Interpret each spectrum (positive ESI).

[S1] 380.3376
364.3157 10
363.3119 33 C20H43O5+ (loss of NH3)
349.2746 4
331.2630 3
257.2473 3
256.2271 2
196.1264 4
195.1228 37 C8H19O5+ (loss of C12H27N)
179.1430 2
177.1125 10
151.0968 6 C6H15O4+
134.0892 3
133.0860 41
119.0856 2
107.0705 7 C4H11O3+
99.1168 2
97.1013 3
90.0632 5
89.0599 100
85.1014 17 C6H13+
83.0858 3
ID: [M+NH4]+ of C20H42O5; probably 3,6,9,12-Tetraoxatetracosan-1-ol, CCCCCCCCCCCCOCCOCCOCCOCCO or a near isomer. Elutes at 5.5 min.
Structure candidates for C20H42O5 [M+NH4]+, most likely first: 3,6,9,12-Tetraoxatetracosan-1-ol, CCCCCCCCCCCCOCCOCCOCCOCCO, p=81% | 2-[2-[2-[2-(3-methylundecoxy)ethoxy]ethoxy]ethoxy]ethanol, CCCCCCCCC(C)CCOCCOCCOCCOCCO, p=6% | none of these, p=13%

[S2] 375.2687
375.2693 18 C27H35O+ precursor
209.1326 17 C16H17+ (loss of C11H18O)
199.1481 12 C15H19+ (loss of C12H16O)
197.1325 19 C15H17+ (loss of C12H18O)
195.1200 15
187.1483 25 C14H19+ (loss of C13H16O)
185.1327 13 C14H17+ (loss of C13H18O)
183.1170 20 C14H15+ (loss of C13H20O)
175.1483 15 C13H19+
173.1328 29 C13H17+
171.1171 28 C13H15+
169.1015 19 C13H13+
161.0962 18 C11H13O+
159.1170 40 C12H15+
157.1014 61 C12H13+
147.1170 31 C11H15+
145.1014 87 C11H13+
143.0858 51 C11H11+
135.1169 26 C10H15+
133.1013 55 C10H13+
131.0857 53 C10H11+
122.1046 13
121.1013 100
121.0649 20 C8H9O+
119.0857 92 C9H11+
117.0699 13 C9H9+
109.1013 41 C8H13+
109.0650 13 C7H9O+
107.0856 61 C8H11+
105.0700 76 C8H9+
95.0856 53 C7H11+
95.0492 43 C6H7O+
93.0700 73 C7H9+
91.0543 24 C7H7+
81.0701 51 C6H9+
79.0545 22 C6H7+
ID: Ion formula probably C27H35O+. Elutes at 5.5 min.
Structure candidates, most likely first: 3-hydroxy-10'-apo-alpha-carotenal, CC(C=CC=O)=CC=CC=C(C)C=CC=C(C)C=CC1C(C)=CC(O)CC1(C)C as [M+H-H2O]+, p=13% | CC(C=CC=O)=CC=CC=C(C)C=CC=C(C)C=CC1C(C)=CC=CC1(C)C as [M+H]+ (in silico), p=9% | none of these, p=78%

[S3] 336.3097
320.2854 4
319.2834 17 C18H39O4+ (loss of NH3)
301.2881 4
297.2404 5
267.1021 4
175.1485 4
161.1328 5 C12H17+ (loss of C6H25NO4)
152.1002 6
151.1479 3
151.0967 77 C6H15O4+ (loss of C12H27N)
149.1328 5 C11H17+ (loss of C7H25NO4)
147.1169 5 C11H15+ (loss of C7H27NO4)
137.1326 3
135.1169 7 C10H15+
133.1009 6 C10H13+
133.0860 29
123.1170 11 C9H15+
123.0805 3
121.1014 11
119.0858 6 C9H11+
111.1169 6 C8H15+
111.0805 3
109.1013 19 C8H13+
107.0856 8 C8H11+
107.0703 5 C4H11O3+
105.0700 4 C8H9+
97.1013 12 C7H13+
95.0856 31 C7H11+
93.0700 8 C7H9+
91.0543 4
90.0634 6
89.0599 100
85.1014 16 C6H13+
83.0858 14 C6H11+
81.0701 29 C6H9+
79.0545 5 C6H7+
ID: [M+NH4]+ of C18H38O4; probably Triethylene Glycol Monododecyl Ether, CCCCCCCCCCCCOCCOCCOCCO or a near isomer. Elutes at 5.5 min.
Structure candidates for C18H38O4 [M+NH4]+, most likely first: Triethylene Glycol Monododecyl Ether, CCCCCCCCCCCCOCCOCCOCCO, p=78% | 2-[2-[2-(3-methylundecoxy)ethoxy]ethoxy]ethanol, CCCCCCCCC(C)CCOCCOCCOCCO, p=3% | none of these, p=19%

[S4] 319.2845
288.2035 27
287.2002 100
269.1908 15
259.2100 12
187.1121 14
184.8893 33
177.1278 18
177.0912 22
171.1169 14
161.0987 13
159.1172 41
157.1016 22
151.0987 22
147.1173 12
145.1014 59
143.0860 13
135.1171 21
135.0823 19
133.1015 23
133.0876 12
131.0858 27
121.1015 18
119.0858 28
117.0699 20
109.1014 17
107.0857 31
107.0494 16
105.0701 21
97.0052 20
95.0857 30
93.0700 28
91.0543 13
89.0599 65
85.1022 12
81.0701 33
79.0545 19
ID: Ion formula C18H39O4+; adduct and structure open. A better scan would help confirm this. Elutes at 5.5 min.

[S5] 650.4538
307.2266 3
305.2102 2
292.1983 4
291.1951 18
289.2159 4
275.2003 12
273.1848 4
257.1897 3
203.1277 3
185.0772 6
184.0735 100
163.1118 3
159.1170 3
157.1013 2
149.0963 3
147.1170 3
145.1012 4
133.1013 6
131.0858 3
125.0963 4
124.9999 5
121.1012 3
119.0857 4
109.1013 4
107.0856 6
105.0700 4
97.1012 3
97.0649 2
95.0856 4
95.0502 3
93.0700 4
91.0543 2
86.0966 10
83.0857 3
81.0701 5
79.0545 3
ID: Small ions: 133.1013 C10H13+, 107.0856 C8H11+, 86.0966 C5H12N+, 81.0701 C6H9+. Elutes at 5.5 min.

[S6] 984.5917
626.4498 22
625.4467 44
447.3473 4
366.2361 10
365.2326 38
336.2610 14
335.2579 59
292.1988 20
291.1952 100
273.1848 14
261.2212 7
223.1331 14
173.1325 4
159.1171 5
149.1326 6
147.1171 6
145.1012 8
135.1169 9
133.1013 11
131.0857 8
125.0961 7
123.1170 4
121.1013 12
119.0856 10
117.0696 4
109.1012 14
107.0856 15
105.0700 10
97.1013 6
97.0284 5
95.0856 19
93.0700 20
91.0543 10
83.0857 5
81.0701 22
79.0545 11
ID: Small ions: 159.1171 C12H15+, 149.1326 C11H17+, 147.1171 C11H15+, 145.1012 C11H13+, 135.1169 C10H15+, 133.1013 C10H13+, 131.0857 C10H11+, 119.0856 C9H11+, 109.1012 C8H13+, 107.0856 C8H11+, 105.0700 C8H9+, 97.1013 C7H13+, 95.0856 C7H11+, 93.0700 C7H9+, 91.0543 C7H7+, 83.0857 C6H11+, 81.0701 C6H9+, 79.0545 C6H7+. Elutes at 5.5 min.

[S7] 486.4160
486.4159 100 C28H56NO5+ precursor
469.4097 3
468.4040 6 C28H54NO4+ (loss of H2O)
447.2489 8
314.2782 2
313.2728 5 C19H37O3+ (loss of C9H19NO2)
301.2924 15
300.2892 60 C18H38NO2+ (loss of C10H18O3)
283.2823 11
282.2789 51 C18H36NO+
271.2823 2
270.2790 10 C17H36NO+
265.2476 2
264.2681 6 C18H34N+
254.2850 2
252.2687 5 C17H34N+
231.1787 15
230.1752 91 C12H24NO3+
199.1519 3
198.1490 18 C11H20NO2+
186.1482 2
139.1116 3
135.1168 2
134.9818 6
121.1013 4
111.1167 2
109.1013 7 C8H13+
107.0856 4
97.1013 5 C7H13+
95.0856 8 C7H11+
93.0699 5 C7H9+
85.1013 2
83.0857 5 C6H11+
83.0492 2
81.0701 8 C6H9+
79.0546 3
ID: Tentatively the lipid Cer 28:1;O4 (C28H55NO5, [M+H]+). Elutes at 5.5 min.

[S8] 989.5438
989.5447 100 C51H82NaO17+ precursor
828.5148 4
827.4884 4 C45H72NaO12+ (loss of C6H10O5)
712.3251 7
711.3209 16
682.3493 11
681.3466 24
550.2812 3
549.2668 7
520.3077 3
519.2938 11
405.1374 14
365.1128 4
347.0959 7
331.1943 4
291.2006 3
243.0837 6 C9H16NaO6+
145.1032 3
133.1029 4
131.0872 4
127.0406 3
121.1027 5
119.0859 4 C9H11+
109.1026 3
107.0857 5 C8H11+
105.0702 4 C8H9+
101.0244 3 C4H5O3+
97.0286 8 C5H5O2+
95.0856 6 C7H11+
93.0700 4 C7H9+
91.0552 3 C7H7+
91.0391 8 C3H7O3+
85.0286 8 C4H5O2+
81.0710 7
81.0345 3 C5H5O+
79.0545 4 C6H7+
ID: Ion formula probably C51H82NaO17+. Elutes at 5.5 min.

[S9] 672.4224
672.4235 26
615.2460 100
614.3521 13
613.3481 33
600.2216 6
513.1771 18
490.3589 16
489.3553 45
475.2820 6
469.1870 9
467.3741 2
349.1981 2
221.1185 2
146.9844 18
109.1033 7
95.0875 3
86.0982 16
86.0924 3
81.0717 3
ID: Ion formula probably C33H64NNaO9P+. Elutes at 5.6 min.

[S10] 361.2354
361.2353 100 C20H34NaO4+ precursor
292.1690 1
277.1413 1 C14H22NaO4+ (loss of C6H12)
251.0466 4
227.1832 1
213.1668 1
185.0835 1
177.1296 1
171.1193 1
159.1190 1
157.1015 1 C12H13+
149.0978 1
145.1014 1 C11H13+
143.0873 1
135.1184 1
135.0808 1 C9H11O+
133.1028 1
129.0182 1 C5H5O4+
121.1013 1
119.0857 1 C9H11+
109.1022 1 C8H13+
109.0650 1 C7H9O+
107.0856 1 C8H11+
105.0711 1
95.0855 1 C7H11+
95.0500 1 C6H7O+
93.0700 1 C7H9+
89.0606 1
83.0866 1 C6H11+
81.0703 1 C6H9+
ID: Likely formula C20H34O4 ([M+Na]+, ion C20H34NaO4+). Elutes at 5.6 min.

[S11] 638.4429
582.3643 6
581.3606 15
547.3414 3
499.4262 6
498.4239 41
497.4203 100 C30H57O5+ (loss of C2H8NO4P)
482.3482 4
447.3470 3
348.2231 5
347.2197 30
331.2241 10
316.1968 4
315.1930 22 C13H32O6P+
313.2729 7 C19H37O3+
282.2789 4 C18H36NO+
259.1905 4
242.1832 5
241.1799 28 C14H25O3+
239.2372 7 C16H31O+
228.1959 6 C13H26NO2+
185.1537 5 C11H21O2+
171.1378 4
167.1432 14 C11H19O+
149.1326 22 C11H17+
123.1169 5 C9H15+
121.1012 5
111.0805 4 C7H11O+
109.1013 11 C8H13+
107.0857 7 C8H11+
97.1013 7 C7H13+
97.0649 4 C6H9O+
95.0856 14 C7H11+
93.0700 7 C7H9+
85.1014 7 C6H13+
83.0857 18 C6H11+
81.0701 12 C6H9+
ID: Ion formula probably C32H65NO9P+. Class: Glycerophospholipids. A better scan would help confirm this. Elutes at 5.6 min.

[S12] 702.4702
702.4669 7 C37H69NO9P+ precursor
185.0770 6
184.0735 100 C5H15NO4P+
125.0000 5 C2H6O4P+
86.0966 11 C5H12N+
ID: Ion formula probably C37H69NO9P+. Elutes at 5.6 min.

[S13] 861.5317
861.5329 100 C46H78NaO13+ precursor
610.4533 13
609.4517 22
583.3206 10
520.3056 7 C29H44O8+•
519.2938 14
349.2381 14 C21H33O4+
336.2615 17
335.2583 56 C21H35O3+
287.1452 8 C12H24NaO6+
275.2005 20 C18H27O2+
261.2258 8
257.1941 7
184.0736 12 C9H12O4+•
173.1352 10
161.1348 9
159.1195 13
149.0983 7
147.1190 9
145.1013 12 C11H13+
135.1169 14 C10H15+
133.1012 14 C10H13+
131.0857 12 C10H11+
121.1014 13
119.0857 12 C9H11+
117.0712 6
109.1013 17 C8H13+
107.0856 18 C8H11+
105.0701 12 C8H9+
97.0658 8 C6H9O+
95.0857 24 C7H11+
93.0700 19 C7H9+
91.0552 11 C7H7+
83.0865 6 C6H11+
81.0701 26 C6H9+
79.0547 14 C6H7+
ID: Likely formula C46H78O13 ([M+Na]+, ion C46H78NaO13+). A better scan would help confirm this. Elutes at 5.6 min.

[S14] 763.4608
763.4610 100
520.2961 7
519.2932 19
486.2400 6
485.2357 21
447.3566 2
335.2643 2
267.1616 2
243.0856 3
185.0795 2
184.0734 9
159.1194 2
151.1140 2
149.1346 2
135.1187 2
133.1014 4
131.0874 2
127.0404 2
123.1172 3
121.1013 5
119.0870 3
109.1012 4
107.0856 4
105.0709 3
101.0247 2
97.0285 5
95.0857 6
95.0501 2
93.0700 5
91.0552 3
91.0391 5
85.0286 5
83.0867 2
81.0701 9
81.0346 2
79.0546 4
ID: Small ions: 133.1014 C10H13+, 123.1172 C9H15+, 109.1012 C8H13+, 107.0856 C8H11+, 105.0709 C8H9+, 95.0857 C7H11+, 95.0501 C6H7O+, 93.0700 C7H9+, 91.0552 C7H7+, 91.0391 C3H7O3+, 85.0286 C4H5O2+, 81.0701 C6H9+, 79.0546 C6H7+. Elutes at 5.6 min.

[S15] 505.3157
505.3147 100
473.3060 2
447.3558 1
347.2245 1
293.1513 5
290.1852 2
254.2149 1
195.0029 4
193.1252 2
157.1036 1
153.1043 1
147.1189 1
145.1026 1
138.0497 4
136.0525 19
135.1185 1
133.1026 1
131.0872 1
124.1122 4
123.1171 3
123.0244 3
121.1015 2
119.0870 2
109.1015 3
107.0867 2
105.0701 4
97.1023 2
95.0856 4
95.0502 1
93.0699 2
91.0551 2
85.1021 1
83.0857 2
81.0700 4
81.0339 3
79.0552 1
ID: Small ions: 124.1122 C8H14N+, 123.1171 C9H15+, 109.1015 C8H13+, 105.0701 C8H9+, 95.0856 C7H11+, 95.0502 C6H7O+, 93.0699 C7H9+, 91.0551 C7H7+, 85.1021 C6H13+, 83.0857 C6H11+, 81.0700 C6H9+, 81.0339 C5H5O+, 79.0552 C6H7+. Elutes at 5.6 min.

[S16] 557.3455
557.3456 7 C31H50NaO7+ precursor
541.3915 3
282.1390 4
281.1772 2
281.1358 23 C13H22NaO5+
268.1235 16
267.1202 100 C12H20NaO5+
171.1169 2
147.1170 3
135.1168 3
133.1012 2
121.1012 3
119.0858 2
107.0858 3
105.0701 3
95.0857 4 C7H11+
93.0700 5 C7H9+
91.0543 2
81.0701 4
79.0545 3
ID: Ion formula probably C31H50NaO7+. This ion alone may not settle the call. Elutes at 5.6 min.

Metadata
Organism or sample type: Zea mays with Bacillus subtilis
Instrument: Q-Exactive
Preparation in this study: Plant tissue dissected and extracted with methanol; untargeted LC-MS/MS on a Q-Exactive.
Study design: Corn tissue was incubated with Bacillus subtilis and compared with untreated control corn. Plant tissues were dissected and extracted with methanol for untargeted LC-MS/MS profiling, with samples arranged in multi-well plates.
Sample: material: corn plant tissue; extract: methanol; treatment: Bacillus subtilis inoculation
Data set: Corn-Bacillus Interaction V
Repository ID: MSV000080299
